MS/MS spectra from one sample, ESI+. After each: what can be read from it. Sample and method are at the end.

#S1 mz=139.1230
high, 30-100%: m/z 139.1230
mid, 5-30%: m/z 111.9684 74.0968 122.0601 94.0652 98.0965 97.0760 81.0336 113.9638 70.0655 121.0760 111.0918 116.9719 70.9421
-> Ion formula probably C8H15N2+. Eluted at 4.0 min.

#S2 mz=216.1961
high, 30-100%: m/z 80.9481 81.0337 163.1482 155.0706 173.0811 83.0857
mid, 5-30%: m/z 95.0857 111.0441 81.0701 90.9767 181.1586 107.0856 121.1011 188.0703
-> Likely formula C12H22O2 ([M+NH4]+, ion C12H26NO2+). Estimated probability 0.80. Eluted at 3.4 min.
Fragment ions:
- 181.1586 C12H21O+ (loss of H2O + NH3)
- 163.1482 C12H19+ (loss of 2 H2O + NH3)
- 121.1011 C9H13+ (loss of C3H13NO2)
- 107.0856 C8H11+
- 95.0857 C7H11+
- 83.0857 C6H11+
- 81.0701 C6H9+
- 81.0337 C5H5O+

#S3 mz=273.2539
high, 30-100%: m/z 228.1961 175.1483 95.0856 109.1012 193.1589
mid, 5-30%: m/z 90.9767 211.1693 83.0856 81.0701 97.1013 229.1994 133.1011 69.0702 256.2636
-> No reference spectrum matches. Candidate ion formulas, none certain: C15H33N2O2+ (score 0.15, explains 64%). Precursor loses C2H7N to 228.1961. Small ions: 109.1012 C8H13+, 97.1013 C7H13+, 95.0856 C7H11+, 83.0856 C6H11+, 81.0701 C6H9+, 69.0702 C5H9+. Eluted at 4.0 min.

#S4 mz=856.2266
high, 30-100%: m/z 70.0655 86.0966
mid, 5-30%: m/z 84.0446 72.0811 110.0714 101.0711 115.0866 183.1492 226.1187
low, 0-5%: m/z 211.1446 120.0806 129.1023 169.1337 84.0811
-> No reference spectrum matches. No formula scored well. Small ions: 115.0866 C5H11N2O+, 110.0714 C5H8N3+, 101.0711 C4H9N2O+, 86.0966 C5H12N+, 84.0446 C4H6NO+, 72.0811 C4H10N+, 70.0655 C4H8N+. Often a marker: 86.0966 (leucine or isoleucine immonium), 84.0446 (glutamate or glutamine fragment), 70.0655 (proline immonium); isomers are possible. Eluted at 4.1 min.

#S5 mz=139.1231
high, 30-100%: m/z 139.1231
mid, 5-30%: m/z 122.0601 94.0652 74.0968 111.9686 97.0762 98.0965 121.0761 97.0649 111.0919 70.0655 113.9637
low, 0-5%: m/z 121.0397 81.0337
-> Ion formula probably C8H15N2+. Eluted at 3.5 min.

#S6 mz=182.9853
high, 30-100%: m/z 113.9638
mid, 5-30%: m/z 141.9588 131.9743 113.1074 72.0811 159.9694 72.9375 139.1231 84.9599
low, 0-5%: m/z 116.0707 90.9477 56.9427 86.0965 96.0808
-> Likely inorganic or metal-containing ion. Estimated probability 0.80. Eluted at 3.9 min.

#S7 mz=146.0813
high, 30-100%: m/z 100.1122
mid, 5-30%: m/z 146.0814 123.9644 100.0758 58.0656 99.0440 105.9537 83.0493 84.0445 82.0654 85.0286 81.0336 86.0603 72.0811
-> Ion formula probably C6H12NO3+. Eluted at 3.7 min.

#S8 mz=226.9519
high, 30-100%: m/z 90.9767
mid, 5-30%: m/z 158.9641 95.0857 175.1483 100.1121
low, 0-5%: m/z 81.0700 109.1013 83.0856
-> Reads as salt cluster ion (C3H3O6Na4+). Estimated probability 0.97. Eluted at 4.2 min.

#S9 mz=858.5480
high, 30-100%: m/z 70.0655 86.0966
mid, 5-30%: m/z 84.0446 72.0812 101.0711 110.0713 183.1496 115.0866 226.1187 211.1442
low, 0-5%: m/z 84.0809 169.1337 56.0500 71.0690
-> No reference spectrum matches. No formula scored well. Small ions: 115.0866 C5H11N2O+, 110.0713 C5H8N3+, 101.0711 C4H9N2O+, 86.0966 C5H12N+, 84.0446 C4H6NO+, 72.0812 C4H10N+, 70.0655 C4H8N+. Often a marker: 86.0966 (leucine or isoleucine immonium), 84.0446 (glutamate or glutamine fragment), 70.0655 (proline immonium); isomers are possible. Eluted at 3.9 min.

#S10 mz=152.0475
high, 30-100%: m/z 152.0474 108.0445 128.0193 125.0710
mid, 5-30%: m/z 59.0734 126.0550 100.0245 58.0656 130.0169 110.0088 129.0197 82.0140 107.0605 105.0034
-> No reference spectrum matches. No formula scored well. Small ions: 108.0445 C6H6NO+, 58.0656 C3H8N+. Eluted at 3.5 min.

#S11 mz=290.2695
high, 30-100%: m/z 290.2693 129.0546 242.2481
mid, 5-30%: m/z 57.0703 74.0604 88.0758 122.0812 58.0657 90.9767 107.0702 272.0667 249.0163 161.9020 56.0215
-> Ion formula C16H36NO3+; adduct and structure open. Estimated probability 0.98. Eluted at 4.1 min.
Chance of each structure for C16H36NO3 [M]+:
- dodecyl-hydroxy-bis(2-hydroxyethyl)azanium, CCCCCCCCCCCC[N+](O)(CCO)CCO: 0.30
- CCCCCCCCCCCC[N+](CO)(CO)CCO (in silico): 0.03
- not listed: 0.67
Fragment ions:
- 290.2693 C16H36NO3+ (precursor)
- 242.2481 C15H32NO+ (loss of CH4O2)
- 122.0812 C4H12NO3+
- 107.0702 C4H11O3+
- 88.0758 C4H10NO+
- 74.0604 C3H8NO+
- 58.0657 C3H8N+
- 57.0703 C4H9+

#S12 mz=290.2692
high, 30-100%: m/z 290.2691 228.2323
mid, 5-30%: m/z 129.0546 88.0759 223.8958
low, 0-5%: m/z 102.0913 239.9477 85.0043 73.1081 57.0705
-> [M+H]+ of C16H35NO3; a weak lead is 2-[decyl-[2-(2-hydroxyethoxy)ethyl]amino]ethanol, CCCCCCCCCCN(CCO)CCOCCO or something close to it. Estimated probability 0.62. Eluted at 3.6 min.
Chance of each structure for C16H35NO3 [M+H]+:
- 2-[decyl-[2-(2-hydroxyethoxy)ethyl]amino]ethanol, CCCCCCCCCCN(CCO)CCOCCO: 0.62
- not listed: 0.38
Fragment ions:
- 290.2691 C16H36NO3+ (precursor)
- 228.2323 C14H30NO+ (loss of C2H6O2)
- 102.0913 C5H12NO+
- 88.0759 C4H10NO+
- 57.0705 C4H9+

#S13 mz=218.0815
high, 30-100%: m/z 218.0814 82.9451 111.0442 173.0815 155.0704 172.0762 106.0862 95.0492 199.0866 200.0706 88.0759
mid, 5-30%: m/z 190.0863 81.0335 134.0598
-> Ion formula C12H12NO3+; adduct and structure open. A better scan would help confirm this. Eluted at 3.4 min.

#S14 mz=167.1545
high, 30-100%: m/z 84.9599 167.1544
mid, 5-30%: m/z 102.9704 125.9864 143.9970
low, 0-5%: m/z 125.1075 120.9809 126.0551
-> Ion formula probably C10H19N2+. This ion alone may not settle the call. Much of the strong signal is not assigned to this ion. Eluted at 3.9 min.

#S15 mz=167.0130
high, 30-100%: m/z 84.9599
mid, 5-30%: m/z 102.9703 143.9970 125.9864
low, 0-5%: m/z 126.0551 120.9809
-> Likely inorganic or metal-containing ion. Estimated probability 0.80. Eluted at 3.7 min.

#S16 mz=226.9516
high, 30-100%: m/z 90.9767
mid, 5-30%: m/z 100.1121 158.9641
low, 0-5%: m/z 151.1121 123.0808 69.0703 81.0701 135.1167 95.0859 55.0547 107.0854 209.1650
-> Reads as salt cluster ion (C3H3O6Na4+). Estimated probability 0.97. Eluted at 3.5 min.

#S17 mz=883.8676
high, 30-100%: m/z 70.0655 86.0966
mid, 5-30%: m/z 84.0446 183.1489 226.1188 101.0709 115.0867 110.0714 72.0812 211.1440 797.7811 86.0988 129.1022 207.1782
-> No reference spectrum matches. No formula scored well. Small ions: 129.1022 C6H13N2O+, 115.0867 C5H11N2O+, 110.0714 C5H8N3+, 101.0709 C4H9N2O+, 86.0966 C5H12N+, 84.0446 C4H6NO+, 72.0812 C4H10N+, 70.0655 C4H8N+. Often a marker: 86.0966 (leucine or isoleucine immonium), 84.0446 (glutamate or glutamine fragment), 70.0655 (proline immonium); isomers are possible. Eluted at 3.8 min.

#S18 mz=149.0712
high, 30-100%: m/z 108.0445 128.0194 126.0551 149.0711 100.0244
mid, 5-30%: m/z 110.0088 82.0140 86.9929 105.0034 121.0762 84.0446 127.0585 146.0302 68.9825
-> Ion formula probably C8H9N2O+. Much of the strong signal is not assigned to this ion. Eluted at 3.7 min.

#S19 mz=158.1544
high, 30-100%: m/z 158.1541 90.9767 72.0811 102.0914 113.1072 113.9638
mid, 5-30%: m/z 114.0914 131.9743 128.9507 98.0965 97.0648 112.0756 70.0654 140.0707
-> Likely formula C9H19NO ([M+H]+, ion C9H20NO+). Eluted at 4.2 min.

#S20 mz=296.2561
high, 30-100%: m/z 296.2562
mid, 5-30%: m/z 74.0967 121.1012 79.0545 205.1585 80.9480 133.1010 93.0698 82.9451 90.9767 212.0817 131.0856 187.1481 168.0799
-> Ion formula probably C16H35NNaO2+. This ion alone may not settle the call. Eluted at 4.1 min.

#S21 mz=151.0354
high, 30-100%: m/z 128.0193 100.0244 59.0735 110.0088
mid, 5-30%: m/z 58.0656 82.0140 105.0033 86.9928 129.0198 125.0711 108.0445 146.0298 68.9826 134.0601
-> Reads as magnesium adduct ion (MgC5H7N2O2+). A better scan would help confirm this. Estimated probability 0.77. Eluted at 3.6 min.

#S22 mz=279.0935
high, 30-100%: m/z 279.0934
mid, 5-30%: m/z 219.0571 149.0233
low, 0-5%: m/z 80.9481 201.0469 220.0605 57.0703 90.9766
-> Ion formula probably C18H16OP+. Eluted at 4.0 min.

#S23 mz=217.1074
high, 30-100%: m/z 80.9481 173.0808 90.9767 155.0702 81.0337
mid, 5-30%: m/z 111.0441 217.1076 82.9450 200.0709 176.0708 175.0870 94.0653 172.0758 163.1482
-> Ion formula probably C10H17O5+. A better scan would help confirm this. Much of the strong signal is not assigned to this ion. Eluted at 3.4 min.

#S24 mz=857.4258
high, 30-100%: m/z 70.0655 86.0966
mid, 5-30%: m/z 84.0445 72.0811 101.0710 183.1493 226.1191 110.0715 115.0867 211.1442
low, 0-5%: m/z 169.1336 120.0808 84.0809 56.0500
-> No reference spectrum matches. No formula scored well. Small ions: 115.0867 C5H11N2O+, 110.0715 C5H8N3+, 101.0710 C4H9N2O+, 86.0966 C5H12N+, 84.0445 C4H6NO+, 72.0811 C4H10N+, 70.0655 C4H8N+. Often a marker: 86.0966 (leucine or isoleucine immonium), 84.0445 (glutamate or glutamine fragment), 70.0655 (proline immonium); isomers are possible. Eluted at 4.0 min.

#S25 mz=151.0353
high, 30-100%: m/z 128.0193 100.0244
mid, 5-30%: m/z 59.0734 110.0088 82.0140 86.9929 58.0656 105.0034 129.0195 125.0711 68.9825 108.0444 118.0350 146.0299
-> Reads as magnesium adduct ion (MgC5H7N2O2+). A better scan would help confirm this. Estimated probability 0.77. Eluted at 4.0 min.

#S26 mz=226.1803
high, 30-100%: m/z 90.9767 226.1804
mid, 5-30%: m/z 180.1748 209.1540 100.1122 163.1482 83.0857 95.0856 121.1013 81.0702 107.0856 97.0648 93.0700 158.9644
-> Ion formula probably C13H24NO2+. Estimated probability 0.88. Eluted at 3.7 min.
Fragment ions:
- 226.1804 C13H24NO2+ (precursor)
- 209.1540 C13H21O2+ (loss of NH3)
- 180.1748 C12H22N+ (loss of CH2O2)
- 163.1482 C12H19+ (loss of CH5NO2)
- 121.1013 C9H13+
- 107.0856 C8H11+
- 100.1122 C6H14N+
- 97.0648 C6H9O+
- 95.0856 C7H11+
- 93.0700 C7H9+
- 83.0857 C6H11+
- 81.0702 C6H9+

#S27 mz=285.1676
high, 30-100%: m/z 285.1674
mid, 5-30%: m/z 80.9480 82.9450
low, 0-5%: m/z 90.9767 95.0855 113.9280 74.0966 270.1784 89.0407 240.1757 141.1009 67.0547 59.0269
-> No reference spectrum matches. No formula scored well. Small ions: 95.0855 C7H11+, 74.0966 C4H12N+, 67.0547 C5H7+. Eluted at 3.7 min.

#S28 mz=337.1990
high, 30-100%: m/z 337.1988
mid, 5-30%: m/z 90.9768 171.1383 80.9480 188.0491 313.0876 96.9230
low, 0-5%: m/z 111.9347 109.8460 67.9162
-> Ion formula probably C17H30NaO5+. This ion alone may not settle the call. Eluted at 4.1 min.

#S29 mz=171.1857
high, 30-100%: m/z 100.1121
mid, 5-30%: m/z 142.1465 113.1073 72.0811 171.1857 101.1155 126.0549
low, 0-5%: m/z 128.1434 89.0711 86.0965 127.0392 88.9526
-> Likely formula C10H22N2 ([M+H]+, ion C10H23N2+). Estimated probability 0.87. Eluted at 4.0 min.
Chance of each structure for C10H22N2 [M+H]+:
- N,N,N',N'-tetraethylethene-1,2-diamine, CCN(C=CN(CC)CC)CC: 0.17
- not listed: 0.83
Fragment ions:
- 171.1857 C10H23N2+ (precursor)
- 128.1434 C8H18N+ (loss of C2H5N)
- 113.1073 C6H13N2+ (loss of C4H10)
- 100.1121 C6H14N+ (loss of C4H9N)
- 86.0965 C5H12N+ (loss of C5H11N)
- 72.0811 C4H10N+ (loss of C6H13N)

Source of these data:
Species: Homo sapiens
Instrument: Q Exactive
Study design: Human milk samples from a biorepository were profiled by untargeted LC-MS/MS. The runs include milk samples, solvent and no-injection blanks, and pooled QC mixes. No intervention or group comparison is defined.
Sample: material: human milk
